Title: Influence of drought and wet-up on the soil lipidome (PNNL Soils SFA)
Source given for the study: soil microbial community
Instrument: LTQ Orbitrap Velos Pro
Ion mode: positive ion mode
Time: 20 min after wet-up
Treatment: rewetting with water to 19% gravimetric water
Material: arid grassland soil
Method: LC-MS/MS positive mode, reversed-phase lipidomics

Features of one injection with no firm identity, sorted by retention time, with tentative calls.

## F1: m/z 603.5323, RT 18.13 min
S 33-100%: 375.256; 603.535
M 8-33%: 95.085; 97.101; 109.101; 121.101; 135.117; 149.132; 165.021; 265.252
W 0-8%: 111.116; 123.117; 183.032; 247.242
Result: Ion formula probably C39H71O4+.

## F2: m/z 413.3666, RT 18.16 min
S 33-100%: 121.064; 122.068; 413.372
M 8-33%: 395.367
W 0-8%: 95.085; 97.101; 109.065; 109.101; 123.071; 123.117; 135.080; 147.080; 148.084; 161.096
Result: Fragments with one fitting formula: 123.117 C9H15+, 121.064 C8H9O+, 109.101 C8H13+, 109.065 C7H9O+, 95.085 C7H11+. No formula scored well. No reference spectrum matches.

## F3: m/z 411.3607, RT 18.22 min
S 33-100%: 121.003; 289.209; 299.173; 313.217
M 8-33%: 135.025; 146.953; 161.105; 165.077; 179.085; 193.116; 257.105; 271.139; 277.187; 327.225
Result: Composition C29H47O+; not identified further. This scan alone may not settle the call. Some main peaks are unassigned, so the spectrum may be mixed.

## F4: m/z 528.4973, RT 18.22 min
S 33-100%: 283.262 [C18H35O2+]
M 8-33%: 510.487 [C32H64NO3+ loss of H2O]; 528.498 [C32H66NO4+ precursor]
W 0-8%: 266.284 [C18H36N+]; 270.279; 284.294 [C18H38NO+]; 492.476
Result: A weak lead: Cer 32:0;O3, C32H65NO4, [M+H]+. Confidence 0.62.

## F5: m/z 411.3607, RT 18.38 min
S 33-100%: 121.064 [C8H9O+]; 411.361 [C29H47O+ precursor]
M 8-33%: 132.138
W 0-8%: 95.085 [C7H11+]; 97.064 [C6H9O+]; 97.101 [C7H13+]; 100.112; 109.064 [C7H9O+]; 109.101 [C8H13+]; 111.116 [C8H15+]; 123.116 [C9H15+]; 147.080 [C10H11O+]; 161.096 [C11H13O+]; 393.346
Result: Likely formula C29H46O ([M+H]+, ion C29H47O+). Confidence 0.84.
Ranked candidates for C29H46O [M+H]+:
- CCC(CCC(C)C1CCC2C3CC=C4CC(=O)C=CC4(C)C3CCC12C)C(C)C 0.48
- 5DFB5B8A-B23B-476A-A16D-E3081D5A7195, CCC(CCC(C)C1CCC2C3CCC4=CC=CC(=O)C4(C)C3CCC12C)C(C)C 0.05
- none of these 0.47

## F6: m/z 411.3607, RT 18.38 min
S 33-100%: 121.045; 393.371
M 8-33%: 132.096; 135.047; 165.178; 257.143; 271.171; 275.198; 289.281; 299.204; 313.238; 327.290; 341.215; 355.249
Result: Composition C29H47O+; not identified further. This scan alone may not settle the call. Some main peaks are unassigned, so the spectrum may be mixed.

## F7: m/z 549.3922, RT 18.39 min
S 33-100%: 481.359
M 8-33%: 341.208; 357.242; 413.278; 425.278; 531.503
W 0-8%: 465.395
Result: Ion formula probably C36H53O4+. This scan alone may not settle the call. Some main peaks are unassigned, so the spectrum may be mixed.

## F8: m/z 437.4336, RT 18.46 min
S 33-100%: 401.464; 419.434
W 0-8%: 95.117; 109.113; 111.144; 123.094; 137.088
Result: Composition C29H57O2+; not identified further. This scan alone may not settle the call. Some main peaks are unassigned, so the spectrum may be mixed.
